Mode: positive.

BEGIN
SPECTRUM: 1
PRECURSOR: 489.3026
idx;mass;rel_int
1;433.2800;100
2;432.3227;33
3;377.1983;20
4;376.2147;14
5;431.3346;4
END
Ion formula probably C29H44O4P+. What was isolated is the M+2 isotope of that ion. Retention time: 15.9 min.

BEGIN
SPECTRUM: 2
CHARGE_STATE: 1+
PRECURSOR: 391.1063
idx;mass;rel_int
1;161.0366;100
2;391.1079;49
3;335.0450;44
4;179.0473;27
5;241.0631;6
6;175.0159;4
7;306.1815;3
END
Likely metal adduct ion. Estimated probability 0.65. Retention time: 15.9 min.

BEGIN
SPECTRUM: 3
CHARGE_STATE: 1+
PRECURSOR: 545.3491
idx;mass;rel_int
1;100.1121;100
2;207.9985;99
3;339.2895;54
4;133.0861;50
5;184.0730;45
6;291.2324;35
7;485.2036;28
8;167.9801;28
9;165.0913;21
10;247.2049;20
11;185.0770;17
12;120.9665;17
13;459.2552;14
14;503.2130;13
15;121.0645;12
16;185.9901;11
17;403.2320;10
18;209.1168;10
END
By mass alone: 133.0861 C6H13O3+, 100.1121 C6H14N+. No formula scored well. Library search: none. Retention time: 15.8 min.

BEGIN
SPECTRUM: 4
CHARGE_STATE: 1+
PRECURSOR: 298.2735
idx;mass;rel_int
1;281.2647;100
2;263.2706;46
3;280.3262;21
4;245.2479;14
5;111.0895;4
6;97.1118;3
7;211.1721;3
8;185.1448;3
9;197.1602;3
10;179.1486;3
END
Composition C18H36NO2+; not identified further. Much of the strong signal is not assigned to this ion. Retention time: 15.6 min.

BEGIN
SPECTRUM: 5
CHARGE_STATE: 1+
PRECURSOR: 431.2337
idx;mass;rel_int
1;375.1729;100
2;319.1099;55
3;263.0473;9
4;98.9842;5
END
Precursor loses C4H8 to 375.1729. Tentative formulas, best first: C25H36O4P+ (score 0.35, explains 84%). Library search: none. Retention time: 15.8 min.

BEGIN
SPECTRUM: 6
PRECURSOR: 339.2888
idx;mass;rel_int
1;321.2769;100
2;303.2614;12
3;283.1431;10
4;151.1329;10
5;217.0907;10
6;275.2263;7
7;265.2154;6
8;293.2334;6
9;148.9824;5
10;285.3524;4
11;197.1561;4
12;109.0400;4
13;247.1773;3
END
Composition C21H39O3+; not identified further. A better scan would help confirm this. Retention time: 15.6 min.

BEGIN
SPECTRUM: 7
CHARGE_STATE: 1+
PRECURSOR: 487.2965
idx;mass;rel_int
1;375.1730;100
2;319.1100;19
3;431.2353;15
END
[M+H]+ of C29H43O4P; best candidate, uncertain: CC(C)(C)c1cc2c(c(C(C)(C)C)c1)OP(=O)(O)Oc1c(cc(C(C)(C)C)cc1C(C)(C)C)C2. Estimated probability 0.54. Retention time: 15.7 min.
Possible structures for C29H43O4P [M+H]+ (probability): CC(C)(C)c1cc2c(c(C(C)(C)C)c1)OP(=O)(O)Oc1c(cc(C(C)(C)C)cc1C(C)(C)C)C2, p=54%; CC(C)(C)c1ccc2c(C(C)(C)C)c1Cc1c(C(C)(C)C)ccc(c1C(C)(C)C)OP(=O)(O)O2, p=4%; COP1(=O)Oc2c(cc(C(C)(C)C)cc2C(C)(C)C)-c2cc(C(C)(C)C)cc(C(C)(C)C)c2O1, p=4%; CC(C)(C)c1cc2c(c(C(C)(C)C)c1)Cc1c(cc(C(C)(C)C)cc1C(C)(C)C)OP(=O)(O)O2, p=4%; something else, p=34%
Peaks: 319.1100 C17H20O4P+ (loss of C12H24); 375.1730 C21H28O4P+ (loss of C8H16); 431.2353 C25H36O4P+ (loss of C4H8)

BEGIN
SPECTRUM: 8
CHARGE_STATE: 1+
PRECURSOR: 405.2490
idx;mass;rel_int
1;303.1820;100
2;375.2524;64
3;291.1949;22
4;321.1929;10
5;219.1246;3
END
Tentative formulas, best first: C21H33N4O4+ (score 0.32, explains 100%). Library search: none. Retention time: 15.6 min.

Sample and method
Organism or sample type: Homo sapiens
Mass spectrometer: LTQ Orbitrap Velos
Preparation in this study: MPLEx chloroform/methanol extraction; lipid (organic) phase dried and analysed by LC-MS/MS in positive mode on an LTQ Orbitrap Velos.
Run details: material: Calu-3 2B4 cells; time: 7 hours; method: lipidomics, positive mode; treatment: icMERS-CoV infection
Dataset: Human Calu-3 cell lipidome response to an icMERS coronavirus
